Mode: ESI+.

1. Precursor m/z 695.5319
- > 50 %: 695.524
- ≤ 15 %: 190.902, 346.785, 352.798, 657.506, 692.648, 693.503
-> Tentative composition C42H72NaO6+. This scan alone may not settle the call. Observed at 9.5 min.

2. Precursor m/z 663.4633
- > 50 %: 495.267 [C30H40O4P+], 551.324 [C34H48O4P+]
- 15–50 %: 439.206 [C26H32O4P+], 496.264, 552.332, 607.389 [C38H56O4P+], 608.401
- ≤ 15 %: 90.977, 131.006, 158.964, 218.923, 226.949, 237.111, 383.139 [C22H24O4P+], 553.341 [C34H50O4P+], 663.455 [C42H64O4P+ precursor]
-> [M+H]+ of C42H63O4P, probably Tris(2,4-di-tert-butylphenyl)phosphate, CC(C)(C)c1ccc(OP(=O)(Oc2ccc(C(C)(C)C)cc2C(C)(C)C)Oc2ccc(C(C)(C)C)cc2C(C)(C)C)c(C(C)(C)C)c1. Likely class: Organic phosphoric acids and derivatives. Observed at 11.2 min.
Ranked candidates for C42H63O4P [M+H]+: 0.82 Tris(2,4-di-tert-butylphenyl)phosphate, CC(C)(C)c1ccc(OP(=O)(Oc2ccc(C(C)(C)C)cc2C(C)(C)C)Oc2ccc(C(C)(C)C)cc2C(C)(C)C)c(C(C)(C)C)c1; 0.18 other

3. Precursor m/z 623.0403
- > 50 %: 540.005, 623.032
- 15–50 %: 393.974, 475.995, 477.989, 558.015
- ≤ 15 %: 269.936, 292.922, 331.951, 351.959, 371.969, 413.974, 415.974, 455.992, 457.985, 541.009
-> Likely inorganic or metal-containing ion. This scan alone may not settle the call. Observed at 10.5 min.

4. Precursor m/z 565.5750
- > 50 %: 282.278 [C18H36NO+], 310.309 [C20H40NO+]
- 15–50 %: 281.295 [C18H37N2+], 283.281, 299.306 [C18H39N2O+]
- ≤ 15 %: 80.947, 82.944, 90.975, 151.113, 184.894, 197.074, 200.952, 279.113, 300.304, 309.321, 311.313, 327.338 [C20H43N2O+], 328.342
-> Likely N-[2-(hexadecanoylamino)ethyl]octadecanamide, CCCCCCCCCCCCCCCCCC(=O)NCCNC(=O)CCCCCCCCCCCCCCC or a close isomer (C36H72N2O2, [M+H]+). Likely class: Fatty Acyls. Observed at 9.7 min.
Ranked candidates for C36H72N2O2 [M+H]+: 0.73 N-[2-(hexadecanoylamino)ethyl]octadecanamide, CCCCCCCCCCCCCCCCCC(=O)NCCNC(=O)CCCCCCCCCCCCCCC; 0.27 other

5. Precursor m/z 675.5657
- > 50 %: 357.278 [C24H37O2+]
- 15–50 %: 339.264 [C24H35O+], 358.283
- ≤ 15 %: 109.101 [C8H13+], 147.118 [C11H15+], 149.128, 163.149, 193.120 [C12H17O2+], 201.164 [C15H21+], 215.178 [C16H23+], 221.152 [C14H21O2+], 229.193 [C17H25+], 265.252 [C18H33O+], 283.259 [C18H35O2+], 311.274 [C23H35+], 321.255 [C24H33+], 338.345, 340.266
-> Tentative composition C42H75O6+. This scan alone may not settle the call. Observed at 9.8 min.
Ranked candidates for C42H74O6 [M+H]+: 0.06 CCCCCCC(O)CCCCCCCCCCC(=O)OC1CCC2(C)C(CCC3C2CC(O)C2(C)C(C(C)CCC(=O)O)CCC32)C1 (in silico); 0.04 CCCCCCC(O)CCCCCCCCCCC(=O)OC1CCC2(C)C(C1)CC(O)C1C2CCC2(C)C(C(C)CCC(=O)O)CCC12 (in silico); 0.90 other

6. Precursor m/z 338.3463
- > 50 %: 69.070 [C5H9+], 83.085 [C6H11+], 93.069 [C7H9+], 95.085 [C7H11+], 97.065 [C6H9O+], 97.101 [C7H13+], 121.101 [C9H13+]
- 15–50 %: 79.055 [C6H7+], 81.070 [C6H9+], 86.058 [C4H8NO+], 91.054 [C7H7+], 100.075 [C5H10NO+], 107.085 [C8H11+], 109.101 [C8H13+], 111.080 [C7H11O+], 114.091 [C6H12NO+], 125.095 [C8H13O+], 128.108 [C7H14NO+]
-> Tentatively the lipid FA 22:1 amide (C22H43NO, [M+H]+). This scan alone may not settle the call. Observed at 10.3 min.

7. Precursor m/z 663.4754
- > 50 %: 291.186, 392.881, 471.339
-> Tentative composition C33H68NaO11+. This ion alone may not settle the call. Observed at 7.5 min.

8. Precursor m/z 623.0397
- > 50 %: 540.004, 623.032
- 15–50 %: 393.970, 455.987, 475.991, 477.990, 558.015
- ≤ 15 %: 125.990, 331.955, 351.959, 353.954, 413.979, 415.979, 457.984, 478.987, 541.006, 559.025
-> Likely inorganic or metal-containing ion. This scan alone may not settle the call. Observed at 7.9 min.

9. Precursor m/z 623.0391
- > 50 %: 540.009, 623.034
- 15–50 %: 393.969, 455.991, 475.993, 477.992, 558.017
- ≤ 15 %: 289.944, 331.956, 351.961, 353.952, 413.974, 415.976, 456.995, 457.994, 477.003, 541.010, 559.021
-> Likely inorganic or metal-containing ion. This scan alone may not settle the call. Observed at 9.5 min.

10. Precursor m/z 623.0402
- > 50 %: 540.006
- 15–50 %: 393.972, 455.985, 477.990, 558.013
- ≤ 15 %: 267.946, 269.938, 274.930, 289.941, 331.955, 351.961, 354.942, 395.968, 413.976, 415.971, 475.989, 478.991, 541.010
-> Likely inorganic or metal-containing ion. This scan alone may not settle the call. Observed at 8.9 min.

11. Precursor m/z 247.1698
- > 50 %: 124.087 [C6H10N3+]
- 15–50 %: 107.059 [C6H7N2+]
- ≤ 15 %: 83.061 [C4H7N2+], 117.959, 125.089, 135.967, 148.085 [C8H10N3+], 189.095
-> Tentative composition C12H19N6+. This scan alone may not settle the call. Observed at 11.1 min.

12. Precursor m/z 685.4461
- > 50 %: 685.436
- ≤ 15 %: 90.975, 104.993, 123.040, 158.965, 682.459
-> Tentative composition C42H63NaO4P+. This ion alone may not settle the call. Observed at 11.0 min.

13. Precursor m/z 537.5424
- > 50 %: 282.279 [C18H36NO+]
- 15–50 %: 281.293 [C18H37N2+], 283.284, 299.302 [C18H39N2O+]
- ≤ 15 %: 127.076, 158.962, 162.998, 181.096, 226.950, 235.126, 300.313, 318.795, 323.153, 345.167, 351.132, 363.791, 453.791, 535.281
-> [M+H]+ of C34H68N2O2; a weak lead is N-[2-(hexadecanoylamino)ethyl]hexadecanamide, CCCCCCCCCCCCCCCC(=O)NCCNC(=O)CCCCCCCCCCCCCCC or something close to it. Likely class: Fatty Acyls. Observed at 11.4 min.
Ranked candidates for C34H68N2O2 [M+H]+: 0.67 N-[2-(hexadecanoylamino)ethyl]hexadecanamide, CCCCCCCCCCCCCCCC(=O)NCCNC(=O)CCCCCCCCCCCCCCC; 0.33 other

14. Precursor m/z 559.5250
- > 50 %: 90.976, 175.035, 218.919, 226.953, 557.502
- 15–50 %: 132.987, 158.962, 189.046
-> Likely inorganic or metal-containing ion. This scan alone may not settle the call. Observed at 11.4 min.

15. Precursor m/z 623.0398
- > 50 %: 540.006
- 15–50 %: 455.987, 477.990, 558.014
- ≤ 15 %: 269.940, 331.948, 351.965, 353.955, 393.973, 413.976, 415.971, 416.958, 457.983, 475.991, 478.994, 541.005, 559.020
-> Likely inorganic or metal-containing ion. This scan alone may not settle the call. Observed at 8.4 min.

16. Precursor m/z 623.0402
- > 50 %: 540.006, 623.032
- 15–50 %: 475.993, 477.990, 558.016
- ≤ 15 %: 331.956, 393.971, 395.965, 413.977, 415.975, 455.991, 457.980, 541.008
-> Likely inorganic or metal-containing ion. This scan alone may not settle the call. Observed at 10.0 min.

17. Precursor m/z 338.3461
- > 50 %: 69.070 [C5H9+], 83.085 [C6H11+], 93.069 [C7H9+], 95.085 [C7H11+], 97.064 [C6H9O+], 97.101 [C7H13+], 100.075 [C5H10NO+], 107.085 [C8H11+], 121.100 [C9H13+]
- 15–50 %: 67.054 [C5H7+], 79.054 [C6H7+], 81.070 [C6H9+], 86.060 [C4H8NO+], 109.101 [C8H13+], 111.080 [C7H11O+], 114.091 [C6H12NO+], 135.116 [C10H15+], 149.133 [C11H17+]
-> Ion C22H44NO+, likely [M+H]+ of C22H43NO; structure open. This scan alone may not settle the call. Observed at 9.2 min.

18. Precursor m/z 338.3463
- > 50 %: 69.069 [C5H9+], 81.069 [C6H9+], 83.085 [C6H11+], 95.085 [C7H11+], 97.065 [C6H9O+], 97.101 [C7H13+], 100.075 [C5H10NO+], 121.100 [C9H13+]
- 15–50 %: 71.084 [C5H11+], 85.101 [C6H13+], 86.060 [C4H8NO+], 88.075 [C4H10NO+], 93.070 [C7H9+], 102.090 [C5H12NO+], 107.085 [C8H11+], 109.100 [C8H13+], 111.080 [C7H11O+], 135.116 [C10H15+]
-> Ion C22H44NO+, likely [M+H]+ of C22H43NO; structure open. This scan alone may not settle the call. Observed at 9.8 min.

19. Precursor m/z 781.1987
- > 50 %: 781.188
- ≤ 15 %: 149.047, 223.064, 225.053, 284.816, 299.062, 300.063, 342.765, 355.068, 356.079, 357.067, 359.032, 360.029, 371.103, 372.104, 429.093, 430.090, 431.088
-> Likely siloxane background ion. This scan alone may not settle the call. Observed at 10.0 min.

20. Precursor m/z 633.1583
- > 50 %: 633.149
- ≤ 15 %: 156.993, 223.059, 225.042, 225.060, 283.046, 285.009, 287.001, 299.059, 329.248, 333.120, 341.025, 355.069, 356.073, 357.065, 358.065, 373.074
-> Likely siloxane background ion. This scan alone may not settle the call. Observed at 9.0 min.

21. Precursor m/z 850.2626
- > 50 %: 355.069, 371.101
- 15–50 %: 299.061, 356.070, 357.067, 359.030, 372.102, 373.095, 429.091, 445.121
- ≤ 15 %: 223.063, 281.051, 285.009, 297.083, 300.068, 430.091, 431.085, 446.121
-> Likely siloxane background ion. Observed at 10.4 min.

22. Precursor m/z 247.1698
- > 50 %: 124.086 [C6H10N3+]
- 15–50 %: 148.086 [C8H10N3+]
- ≤ 15 %: 83.059 [C4H7N2+], 107.060 [C6H7N2+], 125.089
-> Tentative composition C12H19N6+. This scan alone may not settle the call. Observed at 9.5 min.

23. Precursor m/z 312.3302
- > 50 %: 312.326 [C20H42NO+ precursor]
- 15–50 %: 88.076 [C4H10NO+]
- ≤ 15 %: 65.042, 71.086 [C5H11+], 74.060 [C3H8NO+], 81.070 [C6H9+], 97.064 [C6H9O+], 102.090 [C5H12NO+], 116.105 [C6H14NO+], 123.078, 236.881
-> Ion C20H42NO+, likely [M+H]+ of C20H41NO; structure open. This scan alone may not settle the call. Observed at 9.2 min.
Ranked candidates for C20H41NO [M+H]+: 0.27 Icosanamide, CCCCCCCCCCCCCCCCCCCC(N)=O; 0.73 other

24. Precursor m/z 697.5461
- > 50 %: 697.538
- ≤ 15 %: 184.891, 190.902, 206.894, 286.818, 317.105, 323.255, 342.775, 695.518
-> Tentative composition C42H74NaO6+. This scan alone may not settle the call. Observed at 9.8 min.

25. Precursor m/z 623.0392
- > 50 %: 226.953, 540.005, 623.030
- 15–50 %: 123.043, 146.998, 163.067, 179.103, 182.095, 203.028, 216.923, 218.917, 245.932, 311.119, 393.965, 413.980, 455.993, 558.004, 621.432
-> Likely inorganic or metal-containing ion. This scan alone may not settle the call. Observed at 11.6 min.

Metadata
Source: Homo sapiens
MS platform: maXis
Preparation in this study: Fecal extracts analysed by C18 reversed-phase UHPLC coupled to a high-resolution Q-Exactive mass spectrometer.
Clinical group: healthy
Material: feces
Project: IBD Severity Part 2 Human Samples
